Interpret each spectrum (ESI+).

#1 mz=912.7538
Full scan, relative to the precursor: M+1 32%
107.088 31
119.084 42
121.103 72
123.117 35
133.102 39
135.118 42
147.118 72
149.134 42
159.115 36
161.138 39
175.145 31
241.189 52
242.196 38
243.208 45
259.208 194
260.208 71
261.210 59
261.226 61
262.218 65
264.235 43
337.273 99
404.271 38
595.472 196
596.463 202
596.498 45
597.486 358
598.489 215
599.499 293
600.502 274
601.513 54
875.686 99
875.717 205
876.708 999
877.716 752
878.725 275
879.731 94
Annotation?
Ion formula C57H100NO7+; adduct and structure open. Class: Glycerolipids. What was isolated is the M+2 isotope of that ion. Elutes at 6.5 min. Collision energy 20.

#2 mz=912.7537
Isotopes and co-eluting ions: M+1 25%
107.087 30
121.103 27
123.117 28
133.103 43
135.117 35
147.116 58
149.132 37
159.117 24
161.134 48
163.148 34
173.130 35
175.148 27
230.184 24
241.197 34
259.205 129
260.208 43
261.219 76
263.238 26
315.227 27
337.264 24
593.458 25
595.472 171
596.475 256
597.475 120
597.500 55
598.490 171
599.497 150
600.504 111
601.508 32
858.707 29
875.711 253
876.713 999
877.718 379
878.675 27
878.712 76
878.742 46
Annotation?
Ion formula C57H100NO7+; adduct and structure open. What was isolated is the M+2 isotope of that ion. Elutes at 6.4 min. Collision energy 20.

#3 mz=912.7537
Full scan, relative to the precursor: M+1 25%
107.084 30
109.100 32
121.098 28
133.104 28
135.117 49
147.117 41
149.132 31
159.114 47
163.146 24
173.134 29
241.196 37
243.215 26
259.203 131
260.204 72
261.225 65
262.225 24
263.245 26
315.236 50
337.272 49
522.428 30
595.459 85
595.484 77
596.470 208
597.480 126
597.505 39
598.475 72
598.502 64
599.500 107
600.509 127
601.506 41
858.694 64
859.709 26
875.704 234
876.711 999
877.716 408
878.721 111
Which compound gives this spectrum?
Ion formula C57H100NO7+; adduct and structure open. Class: Glycerolipids. What was isolated is the M+2 isotope of that ion. Elutes at 6.4 min. Collision energy 20.

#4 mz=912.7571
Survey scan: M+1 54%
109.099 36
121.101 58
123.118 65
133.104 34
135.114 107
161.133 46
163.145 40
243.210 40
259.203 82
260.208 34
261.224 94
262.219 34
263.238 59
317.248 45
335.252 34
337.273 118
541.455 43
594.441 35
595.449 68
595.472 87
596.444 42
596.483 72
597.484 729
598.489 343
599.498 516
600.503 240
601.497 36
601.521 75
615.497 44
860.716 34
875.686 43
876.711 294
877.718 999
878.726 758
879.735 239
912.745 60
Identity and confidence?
Ion formula C57H102NO7+; adduct and structure open. Elutes at 6.5 min. Collision energy 20.

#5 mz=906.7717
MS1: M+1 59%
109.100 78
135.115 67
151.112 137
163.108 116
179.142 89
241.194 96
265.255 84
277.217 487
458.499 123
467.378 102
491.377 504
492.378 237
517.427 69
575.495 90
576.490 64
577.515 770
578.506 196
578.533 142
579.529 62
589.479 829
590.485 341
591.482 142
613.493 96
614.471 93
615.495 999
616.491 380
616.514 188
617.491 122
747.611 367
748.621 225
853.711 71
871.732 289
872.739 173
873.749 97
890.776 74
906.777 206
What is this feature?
Ion formula C55H104NO8+; adduct and structure open. Elutes at 6.4 min. Collision energy 20.

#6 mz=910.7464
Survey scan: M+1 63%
109.104 36
119.085 23
121.102 39
123.117 32
133.102 32
135.118 33
145.101 22
147.119 47
149.128 23
149.137 28
151.153 21
161.133 42 C12H17+
163.146 33
173.132 25
241.193 52
243.208 30
259.206 173 C18H27O+
260.213 24
261.218 73
261.228 27
263.235 22
315.231 53 C21H31O2+
317.245 25
337.271 79
521.425 22
593.457 28
595.470 294 C39H63O4+
596.471 141
597.485 215 C39H65O4+
598.486 103
599.500 186 C39H67O4+
600.504 66
857.699 43 C57H93O5+ loss of 2 H2O + NH3
875.707 999
876.711 678 C56H94NO6+ loss of CH6O
877.716 209
Annotation?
Ion formula C57H100NO7+; adduct and structure open. Class: Glycerolipids. Elutes at 6.4 min. Collision energy 20.

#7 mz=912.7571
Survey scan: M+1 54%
121.101 70 C9H13+
133.099 66
147.118 54 C11H15+
149.131 47
159.119 42
161.132 50 C12H17+
177.164 44 C13H21+
241.197 61 C18H25+
259.204 157
260.204 72
261.203 46
261.220 97
263.236 52 C18H31O+
317.250 47 C21H33O2+
337.269 95
337.282 49
422.295 58
515.411 51 C33H55O4+
595.456 138 C35H63O7+
595.478 77
596.466 102 C38H62NO4+
596.488 44 C35H66NO6+
597.487 637 C39H65O4+
598.488 394 C38H64NO4+
599.504 472 C39H67O4+
600.468 44 C37H62NO5+
600.498 245 C38H66NO4+
601.508 118
615.497 53 C39H67O5+
693.578 40 C46H77O4+
875.693 172
875.732 80
876.710 692
877.720 999
878.726 626 C56H96NO6+ loss of CH6O
879.725 273
Which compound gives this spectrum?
Best ion formula, uncertain: C57H102NO7+. A better scan would help confirm this. Elutes at 6.5 min. Collision energy 20.

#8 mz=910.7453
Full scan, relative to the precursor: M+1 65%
109.100 34
121.100 44 C9H13+
123.116 29
135.117 46 C10H15+
147.114 36
149.135 40
159.117 41 C12H15+
161.132 37
163.148 31
173.132 30
175.148 30
241.194 64 C18H25+
243.210 31
259.205 245 C18H27O+
261.221 73 C18H29O+
263.243 34
315.228 69
337.271 64
521.427 39
539.438 31
593.456 48 C39H61O4+
595.471 370 C39H63O4+
596.473 133
597.486 226 C39H65O4+
598.468 33
598.489 55
599.500 261
600.506 77
601.519 26
613.486 26
857.704 42 C57H93O5+ loss of 2 H2O + NH3
875.612 29
875.706 999
876.713 678 C56H94NO6+ loss of CH6O
877.717 250
878.731 34
What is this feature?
Best ion formula, uncertain: C57H100NO7+. Elutes at 6.4 min. Collision energy 20.

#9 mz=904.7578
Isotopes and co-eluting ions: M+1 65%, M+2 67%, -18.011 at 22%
109.102 71 C8H13+
155.091 71
161.128 66
275.202 56 C18H27O2+
277.217 209 C18H29O2+
313.265 64
467.371 621
468.363 103 C34H46N+
468.387 62 C31H50NO2+
491.372 999
492.372 228 C29H50NO5+
492.393 122 C26H54NO7+
575.492 463
575.512 214
576.501 234 C36H66NO4+
577.516 777 C37H69O4+
578.526 215
589.482 491 C37H65O5+
590.497 91 C33H68NO7+
591.500 104 C37H67O5+
595.473 85
613.475 215
614.482 84
615.465 98
615.495 337 C39H67O5+
616.495 49 C38H66NO5+
631.509 96
747.566 89
747.621 147 C46H83O7+
748.606 55 C45H82NO7+
851.699 120
852.704 63 C54H94NO6+ loss of CH8O2
870.742 133
871.697 95
871.744 124
904.753 89 C55H102NO8+ (precursor)
Annotation?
Best ion formula, uncertain: C55H102NO8+. A better scan would help confirm this. Elutes at 6.4 min. Collision energy 20.

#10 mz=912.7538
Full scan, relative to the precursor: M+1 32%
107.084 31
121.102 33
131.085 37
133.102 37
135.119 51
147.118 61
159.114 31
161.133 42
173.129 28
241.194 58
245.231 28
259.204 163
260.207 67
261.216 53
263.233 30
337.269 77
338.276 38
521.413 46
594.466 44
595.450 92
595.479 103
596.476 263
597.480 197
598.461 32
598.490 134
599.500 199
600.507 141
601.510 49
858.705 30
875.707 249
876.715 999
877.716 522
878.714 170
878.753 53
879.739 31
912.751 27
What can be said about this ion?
Ion formula C57H100NO7+; adduct and structure open. What was isolated is the M+2 isotope of that ion. Elutes at 6.4 min. Collision energy 20.

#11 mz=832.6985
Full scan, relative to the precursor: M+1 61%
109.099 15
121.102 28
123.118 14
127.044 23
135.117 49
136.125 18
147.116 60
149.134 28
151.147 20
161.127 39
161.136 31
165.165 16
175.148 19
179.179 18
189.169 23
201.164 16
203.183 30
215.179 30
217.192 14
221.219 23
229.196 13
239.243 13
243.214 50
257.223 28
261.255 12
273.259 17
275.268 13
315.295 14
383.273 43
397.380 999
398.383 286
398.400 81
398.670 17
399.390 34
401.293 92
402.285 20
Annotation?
Ion formula C51H94NO7+; adduct and structure open. A better scan would help confirm this. Elutes at 6.4 min. Collision energy 20.

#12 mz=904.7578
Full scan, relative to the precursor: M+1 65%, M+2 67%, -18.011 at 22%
109.096 82
121.106 151
137.093 73
151.111 103 C10H15O+
155.110 85
159.096 162
161.131 83
179.131 135
241.201 76
265.246 95
277.217 460 C18H29O2+
279.224 132
297.176 120
313.271 112
339.287 63
467.374 432 C28H51O5+
468.376 125
491.371 999
492.380 421
575.499 356
576.507 170
577.515 874
578.520 286
589.484 935 C37H65O5+
590.485 187
591.480 133 C33H67O8+
595.469 69
613.483 279
614.496 68 C35H68NO7+
615.500 906 C39H67O5+
616.502 243
631.492 68 C39H67O6+
747.609 366
869.719 85 C55H97O7+ loss of H2O + NH3
871.737 216
872.736 99 C54H98NO7+ loss of CH4O
Best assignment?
Best ion formula, uncertain: C55H102NO8+. Elutes at 6.4 min. Collision energy 20.

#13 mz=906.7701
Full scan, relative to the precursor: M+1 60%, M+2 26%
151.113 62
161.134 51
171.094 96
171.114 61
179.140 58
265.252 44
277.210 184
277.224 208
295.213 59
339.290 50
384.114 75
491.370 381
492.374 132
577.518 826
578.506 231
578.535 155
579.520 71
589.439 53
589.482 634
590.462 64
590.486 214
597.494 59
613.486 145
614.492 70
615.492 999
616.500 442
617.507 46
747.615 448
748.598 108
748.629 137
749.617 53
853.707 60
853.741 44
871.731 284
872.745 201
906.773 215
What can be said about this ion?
Ion formula C55H104NO8+; adduct and structure open. Elutes at 6.5 min. Collision energy 20.

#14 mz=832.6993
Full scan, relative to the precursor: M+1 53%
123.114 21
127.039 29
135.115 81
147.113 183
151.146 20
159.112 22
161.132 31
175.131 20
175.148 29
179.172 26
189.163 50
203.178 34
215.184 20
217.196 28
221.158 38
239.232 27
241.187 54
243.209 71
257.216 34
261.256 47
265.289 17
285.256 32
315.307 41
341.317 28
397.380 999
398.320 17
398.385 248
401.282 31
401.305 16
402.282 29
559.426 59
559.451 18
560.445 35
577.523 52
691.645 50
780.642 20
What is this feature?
Ion formula C51H94NO7+; adduct and structure open. A better scan would help confirm this. Elutes at 6.5 min. Collision energy 20.

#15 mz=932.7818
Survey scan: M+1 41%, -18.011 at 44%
109.102 141 C8H13+
151.113 111 C10H15O+
204.148 145
257.187 123
265.252 183 C18H33O+
275.199 302 C18H27O2+
277.200 135 C14H29O5+
277.217 288 C18H29O2+
321.246 277
339.287 135
491.367 999 C37H47+
492.376 523
493.383 699 C37H49+
494.389 365
601.504 228 C35H69O7+
602.524 257
603.535 967 C39H71O4+
604.535 895 C38H70NO4+
605.546 135
611.471 140
612.474 157
613.476 370
614.481 217
615.484 669 C35H67O8+
615.511 664
616.505 559
617.512 276 C39H69O5+
618.534 122 C35H72NO7+
773.634 305 C48H85O7+
774.640 358
790.630 150
878.732 481
879.738 137
897.744 247
898.755 242 C56H100NO7+ loss of CH6O
932.783 304 C57H106NO8+ (precursor)
Identity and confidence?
Best ion formula, uncertain: C57H106NO8+. A better scan would help confirm this. Elutes at 6.5 min. Collision energy 20.

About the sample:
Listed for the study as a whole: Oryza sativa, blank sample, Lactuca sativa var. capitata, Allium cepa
MS platform: Waters Xevo G2 Q-Tof
Sample metadata: cultivar: Misuzu; organism: Glycine max; bio material: MAFF:JP28856; biomaterial provider: NARO Genebank; tissue: seed
Data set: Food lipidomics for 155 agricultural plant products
